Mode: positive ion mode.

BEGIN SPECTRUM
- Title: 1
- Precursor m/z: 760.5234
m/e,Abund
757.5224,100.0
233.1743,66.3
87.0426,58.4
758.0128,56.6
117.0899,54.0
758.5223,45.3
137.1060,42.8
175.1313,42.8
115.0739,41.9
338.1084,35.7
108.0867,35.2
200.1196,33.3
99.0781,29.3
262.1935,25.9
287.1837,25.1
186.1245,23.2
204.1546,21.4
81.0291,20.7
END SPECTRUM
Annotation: No confident formula. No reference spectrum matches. Elutes at 521 s.

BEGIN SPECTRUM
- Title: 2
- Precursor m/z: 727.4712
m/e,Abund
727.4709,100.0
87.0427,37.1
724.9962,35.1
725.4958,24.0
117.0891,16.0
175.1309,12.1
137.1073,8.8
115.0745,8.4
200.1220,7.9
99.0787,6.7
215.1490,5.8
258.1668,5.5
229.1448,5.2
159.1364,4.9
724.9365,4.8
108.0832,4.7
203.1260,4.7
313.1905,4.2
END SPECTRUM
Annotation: Fragments with one fitting formula: 137.1073 C8H13N2+. No confident formula. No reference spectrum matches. Elutes at 516 s.

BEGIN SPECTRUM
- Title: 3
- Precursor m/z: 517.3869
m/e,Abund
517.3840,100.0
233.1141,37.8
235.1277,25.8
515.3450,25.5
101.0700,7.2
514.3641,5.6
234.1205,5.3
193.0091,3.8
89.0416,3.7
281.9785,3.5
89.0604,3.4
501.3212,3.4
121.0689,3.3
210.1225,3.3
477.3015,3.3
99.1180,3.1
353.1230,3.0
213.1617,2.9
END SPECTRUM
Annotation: Composition C30H54NaO5+; not identified further. A better scan would help confirm this. Elutes at 527 s.

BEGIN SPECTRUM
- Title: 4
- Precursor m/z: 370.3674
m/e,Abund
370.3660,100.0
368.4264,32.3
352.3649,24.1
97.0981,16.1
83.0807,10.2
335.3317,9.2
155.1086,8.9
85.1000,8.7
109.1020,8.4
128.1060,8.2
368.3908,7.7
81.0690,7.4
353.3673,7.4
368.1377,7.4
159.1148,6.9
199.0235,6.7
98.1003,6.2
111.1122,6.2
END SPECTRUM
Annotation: Ion formula probably C23H48NO2+. Elutes at 520 s.

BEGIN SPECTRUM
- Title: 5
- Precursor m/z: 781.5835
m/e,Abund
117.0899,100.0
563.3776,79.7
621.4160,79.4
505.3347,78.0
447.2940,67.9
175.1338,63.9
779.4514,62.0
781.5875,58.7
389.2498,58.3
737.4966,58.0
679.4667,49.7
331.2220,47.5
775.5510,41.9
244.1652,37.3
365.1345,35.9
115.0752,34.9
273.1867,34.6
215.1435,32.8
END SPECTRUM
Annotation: No confident formula. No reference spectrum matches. Elutes at 517 s.

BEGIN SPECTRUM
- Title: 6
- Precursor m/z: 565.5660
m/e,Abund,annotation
310.3095,100.0,C20H40NO+
282.2782,97.6,C18H36NO+
565.5666,86.4,precursor
311.3123,19.6,
283.2814,19.4,
299.3063,17.5,C18H39N2O+
309.3250,16.8,C20H41N2+
327.3368,15.4,C20H43N2O+
281.2941,14.5,C18H37N2+
328.3359,2.6,
300.3044,2.3,
312.3179,2.0,
310.2481,1.7,
284.2845,1.7,
563.4266,1.3,
563.3779,1.2,
END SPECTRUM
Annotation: Likely N-[2-(hexadecanoylamino)ethyl]octadecanamide, CCCCCCCCCCCCCCCCCC(=O)NCCNC(=O)CCCCCCCCCCCCCCC or a close isomer (C36H72N2O2, [M+H]+). Class: Fatty Acyls. Elutes at 545 s.
Possible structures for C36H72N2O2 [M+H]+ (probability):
  N-[2-(hexadecanoylamino)ethyl]octadecanamide, CCCCCCCCCCCCCCCCCC(=O)NCCNC(=O)CCCCCCCCCCCCCCC 0.73
  none of these 0.27

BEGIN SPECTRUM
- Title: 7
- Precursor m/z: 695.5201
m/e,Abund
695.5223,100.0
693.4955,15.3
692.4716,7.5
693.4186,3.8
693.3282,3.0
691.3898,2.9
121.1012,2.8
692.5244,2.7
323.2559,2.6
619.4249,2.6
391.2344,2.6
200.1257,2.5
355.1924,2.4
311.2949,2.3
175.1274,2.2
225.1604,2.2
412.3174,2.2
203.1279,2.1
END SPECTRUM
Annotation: Ion formula probably C42H72NaO6+. Another ion of the same compound would help confirm this. Elutes at 519 s.

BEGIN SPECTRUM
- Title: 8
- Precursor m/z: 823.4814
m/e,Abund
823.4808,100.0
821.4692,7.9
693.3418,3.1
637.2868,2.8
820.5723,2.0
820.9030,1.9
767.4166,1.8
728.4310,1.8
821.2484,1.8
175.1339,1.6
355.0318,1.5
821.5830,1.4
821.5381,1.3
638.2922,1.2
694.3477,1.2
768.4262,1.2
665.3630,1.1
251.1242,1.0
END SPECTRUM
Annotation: Composition C42H72NaO14+; not identified further. A better scan would help confirm this. Elutes at 524 s.

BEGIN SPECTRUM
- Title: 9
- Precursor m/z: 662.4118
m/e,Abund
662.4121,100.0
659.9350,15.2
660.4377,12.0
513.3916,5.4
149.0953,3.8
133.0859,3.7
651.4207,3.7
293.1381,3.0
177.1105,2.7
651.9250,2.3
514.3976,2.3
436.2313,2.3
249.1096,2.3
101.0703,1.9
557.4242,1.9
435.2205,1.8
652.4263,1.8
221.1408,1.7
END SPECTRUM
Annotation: Fragments with one fitting formula: 133.0859 C6H13O3+, 101.0703 C4H9N2O+. Often a marker: 133.0859 (polyethylene glycol unit); isomers are possible. No confident formula. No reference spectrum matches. Elutes at 545 s.

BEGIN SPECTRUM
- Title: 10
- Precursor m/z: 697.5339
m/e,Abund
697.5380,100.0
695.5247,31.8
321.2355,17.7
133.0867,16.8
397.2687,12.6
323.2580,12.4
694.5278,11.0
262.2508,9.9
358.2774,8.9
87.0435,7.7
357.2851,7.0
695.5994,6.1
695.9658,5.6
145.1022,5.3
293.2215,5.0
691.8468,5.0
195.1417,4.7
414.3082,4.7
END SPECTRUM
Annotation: Ion formula probably C42H74NaO6+. Another ion of the same compound would help confirm this. Elutes at 527 s.

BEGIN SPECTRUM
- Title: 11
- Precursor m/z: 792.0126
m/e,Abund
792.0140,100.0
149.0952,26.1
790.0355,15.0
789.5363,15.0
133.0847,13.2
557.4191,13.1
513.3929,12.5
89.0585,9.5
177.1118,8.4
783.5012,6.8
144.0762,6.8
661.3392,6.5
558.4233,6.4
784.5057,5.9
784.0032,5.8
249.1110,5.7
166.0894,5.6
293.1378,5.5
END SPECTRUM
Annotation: Fragments with one fitting formula: 144.0762 C5H10N3O2+. No confident formula. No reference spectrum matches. Elutes at 539 s.

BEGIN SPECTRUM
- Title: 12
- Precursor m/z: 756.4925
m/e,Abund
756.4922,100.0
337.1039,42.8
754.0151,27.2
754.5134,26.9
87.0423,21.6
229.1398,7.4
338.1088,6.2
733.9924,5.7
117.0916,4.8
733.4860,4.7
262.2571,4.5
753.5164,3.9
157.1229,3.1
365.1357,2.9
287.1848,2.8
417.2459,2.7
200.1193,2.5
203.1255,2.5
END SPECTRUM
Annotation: Ion formula probably C40H70NO12+. A better scan would help confirm this. Elutes at 525 s.

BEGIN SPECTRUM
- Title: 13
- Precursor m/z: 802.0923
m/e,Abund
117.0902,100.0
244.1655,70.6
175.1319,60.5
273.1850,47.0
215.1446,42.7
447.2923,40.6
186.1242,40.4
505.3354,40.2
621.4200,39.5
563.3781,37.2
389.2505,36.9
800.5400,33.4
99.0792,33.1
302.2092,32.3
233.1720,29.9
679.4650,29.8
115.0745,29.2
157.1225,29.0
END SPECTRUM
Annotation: Fragments with one fitting formula: 157.1225 C9H17O2+. No confident formula. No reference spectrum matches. Elutes at 529 s.

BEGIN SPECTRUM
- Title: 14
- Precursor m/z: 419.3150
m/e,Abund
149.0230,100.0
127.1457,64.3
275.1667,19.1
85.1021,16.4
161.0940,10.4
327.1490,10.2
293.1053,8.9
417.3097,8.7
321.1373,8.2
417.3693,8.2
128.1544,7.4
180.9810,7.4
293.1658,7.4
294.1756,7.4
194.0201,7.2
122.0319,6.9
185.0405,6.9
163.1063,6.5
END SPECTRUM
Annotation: Composition C26H43O4+; not identified further. Elutes at 523 s.

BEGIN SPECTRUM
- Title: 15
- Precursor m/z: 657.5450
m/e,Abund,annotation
357.2782,100.0,C24H37O2+
358.2824,38.0,
283.2615,32.9,C18H35O2+
201.1648,8.1,
149.1328,7.4,C11H17+
163.1517,7.2,
266.2611,5.9,
284.2612,5.8,
655.5003,5.8,
147.1140,5.5,
275.1974,5.4,
235.1645,4.9,
653.5209,4.9,
133.0997,4.8,
654.4129,4.7,
215.1731,4.6,
261.1901,4.6,
181.1089,4.2,
END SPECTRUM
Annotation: Likely formula C42H72O5 ([M+H]+, ion C42H73O5+). Class: Steroids and steroid derivatives. A better scan would help confirm this. Elutes at 524 s.
Possible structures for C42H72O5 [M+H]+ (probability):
  CCCCCCCCC=CCCCCCCCC(=O)OC1CCC2(C)C(CCC3C2CC(O)C2(C)C(C(C)CCC(=O)O)CCC32)C1 0.23
  CCCCCCCCC=CCCCCCCCC(=O)OC1CCC2(C)C(C1)CC(O)C1C2CCC2(C)C(C(C)CCC(=O)O)CCC12 (in silico) 0.06
  CCCCCCCCC=CCCCCCCCC(=O)OC1CC2CC(O)CCC2(C)C2CCC3(C)C(C(C)CCC(=O)O)CCC3C12 0.03
  none of these 0.68

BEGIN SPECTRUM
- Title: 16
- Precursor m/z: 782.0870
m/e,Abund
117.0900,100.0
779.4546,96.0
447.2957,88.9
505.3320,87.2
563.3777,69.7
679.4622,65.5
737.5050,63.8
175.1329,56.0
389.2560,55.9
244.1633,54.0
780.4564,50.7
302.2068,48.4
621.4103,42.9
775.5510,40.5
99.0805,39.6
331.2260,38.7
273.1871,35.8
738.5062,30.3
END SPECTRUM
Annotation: Fragments with one fitting formula: 99.0805 C6H11O+. No confident formula. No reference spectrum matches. Elutes at 517 s.

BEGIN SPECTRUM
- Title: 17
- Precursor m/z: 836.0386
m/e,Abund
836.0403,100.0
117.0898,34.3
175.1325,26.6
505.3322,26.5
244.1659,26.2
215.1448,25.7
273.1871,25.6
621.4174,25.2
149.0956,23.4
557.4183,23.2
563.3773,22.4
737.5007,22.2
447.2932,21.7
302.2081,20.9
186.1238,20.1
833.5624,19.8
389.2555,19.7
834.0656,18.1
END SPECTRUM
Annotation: No confident formula. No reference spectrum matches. Elutes at 538 s.

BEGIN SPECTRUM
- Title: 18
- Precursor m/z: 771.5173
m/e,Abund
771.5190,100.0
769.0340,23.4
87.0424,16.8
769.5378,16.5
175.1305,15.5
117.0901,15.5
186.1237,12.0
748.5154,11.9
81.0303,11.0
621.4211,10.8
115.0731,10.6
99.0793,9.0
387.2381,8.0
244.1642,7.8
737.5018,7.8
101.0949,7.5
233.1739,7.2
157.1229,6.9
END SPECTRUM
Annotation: Ion formula probably C42H76O10P+. The call may need more than this one scan. Elutes at 521 s.

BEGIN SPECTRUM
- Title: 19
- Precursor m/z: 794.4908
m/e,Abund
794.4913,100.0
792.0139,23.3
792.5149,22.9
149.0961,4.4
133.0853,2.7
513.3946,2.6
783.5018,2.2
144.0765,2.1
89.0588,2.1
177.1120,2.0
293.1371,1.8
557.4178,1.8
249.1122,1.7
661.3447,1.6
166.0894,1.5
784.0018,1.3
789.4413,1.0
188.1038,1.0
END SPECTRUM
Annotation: Fragments with one fitting formula: 149.0961 C10H13O+, 144.0765 C5H10N3O2+, 89.0588 C4H9O2+. No confident formula. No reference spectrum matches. Elutes at 539 s.

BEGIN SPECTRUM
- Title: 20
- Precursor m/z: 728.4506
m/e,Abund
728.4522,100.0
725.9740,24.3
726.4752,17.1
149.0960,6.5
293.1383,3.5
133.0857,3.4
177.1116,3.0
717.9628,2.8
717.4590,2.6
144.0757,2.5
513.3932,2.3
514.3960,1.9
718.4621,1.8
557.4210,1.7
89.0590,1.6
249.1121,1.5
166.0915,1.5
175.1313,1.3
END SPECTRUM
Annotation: Fragments with one fitting formula: 149.0960 C10H13O+, 144.0757 C5H10N3O2+, 89.0590 C4H9O2+. No confident formula. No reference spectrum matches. Elutes at 543 s.

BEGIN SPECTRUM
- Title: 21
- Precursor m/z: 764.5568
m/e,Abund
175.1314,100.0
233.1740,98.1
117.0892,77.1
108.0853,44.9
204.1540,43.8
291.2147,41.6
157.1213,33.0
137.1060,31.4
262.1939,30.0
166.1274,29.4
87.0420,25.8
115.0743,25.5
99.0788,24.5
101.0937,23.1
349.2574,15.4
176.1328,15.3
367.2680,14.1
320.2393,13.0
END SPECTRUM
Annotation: Ion formula probably C44H79NO7P+. A better scan would help confirm this. Elutes at 517 s.

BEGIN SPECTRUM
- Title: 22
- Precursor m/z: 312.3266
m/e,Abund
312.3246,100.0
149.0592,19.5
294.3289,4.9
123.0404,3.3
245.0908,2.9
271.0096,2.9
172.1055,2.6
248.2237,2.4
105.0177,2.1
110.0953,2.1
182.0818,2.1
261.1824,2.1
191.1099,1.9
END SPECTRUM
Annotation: Ion formula probably C20H42NO+. A better scan would help confirm this. Elutes at 529 s.

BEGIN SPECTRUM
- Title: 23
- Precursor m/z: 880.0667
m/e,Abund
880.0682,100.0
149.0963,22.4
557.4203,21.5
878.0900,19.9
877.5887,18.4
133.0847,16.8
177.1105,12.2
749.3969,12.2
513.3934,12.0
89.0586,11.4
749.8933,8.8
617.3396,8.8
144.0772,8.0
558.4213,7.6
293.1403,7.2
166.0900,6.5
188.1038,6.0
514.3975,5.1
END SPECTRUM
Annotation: Fragments with one fitting formula: 149.0963 C10H13O+. No confident formula. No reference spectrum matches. Elutes at 534 s.

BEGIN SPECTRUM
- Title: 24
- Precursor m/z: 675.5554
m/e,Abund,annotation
357.2778,100.0,C24H37O2+
358.2816,29.1,
365.1349,22.0,
283.2633,12.3,C18H35O2+
337.1032,8.3,
339.2693,5.6,C24H35O+
221.1522,4.9,C14H21O2+
247.1668,4.7,
284.2669,4.5,
673.4631,4.1,
675.5617,3.2,precursor
366.1365,2.6,
161.1328,2.4,
149.1301,2.3,
672.9649,2.3,
265.2548,2.2,
359.2845,2.1,
195.1382,2.1,
END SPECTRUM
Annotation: Ion formula probably C42H75O6+. Elutes at 527 s.
Possible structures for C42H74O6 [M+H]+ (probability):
  CCCCCCC(O)CCCCCCCCCCC(=O)OC1CCC2(C)C(CCC3C2CC(O)C2(C)C(C(C)CCC(=O)O)CCC32)C1 (in silico) 0.07
  CCCCCCC(O)CCCCCCCCCCC(=O)OC1CCC2(C)C(C1)CC(O)C1C2CCC2(C)C(C(C)CCC(=O)O)CCC12 (in silico) 0.04
  none of these 0.89

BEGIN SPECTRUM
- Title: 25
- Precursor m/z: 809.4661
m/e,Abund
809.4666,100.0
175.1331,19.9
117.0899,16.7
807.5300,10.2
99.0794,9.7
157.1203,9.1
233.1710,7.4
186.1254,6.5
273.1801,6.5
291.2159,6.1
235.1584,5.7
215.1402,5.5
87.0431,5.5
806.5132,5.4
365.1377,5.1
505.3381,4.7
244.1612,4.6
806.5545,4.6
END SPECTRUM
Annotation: Ion formula probably C43H69O14+. A better scan would help confirm this. Elutes at 521 s.

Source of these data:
Sample origin: Homo sapiens
Mass spectrometer: maXis
Preparation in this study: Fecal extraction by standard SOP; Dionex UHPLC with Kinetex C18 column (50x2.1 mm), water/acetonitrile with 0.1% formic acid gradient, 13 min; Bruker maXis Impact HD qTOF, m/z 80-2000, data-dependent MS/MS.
Sample: material: feces
Study: Danone fermentation study
Tags: fecal, fermentation, fermented foods
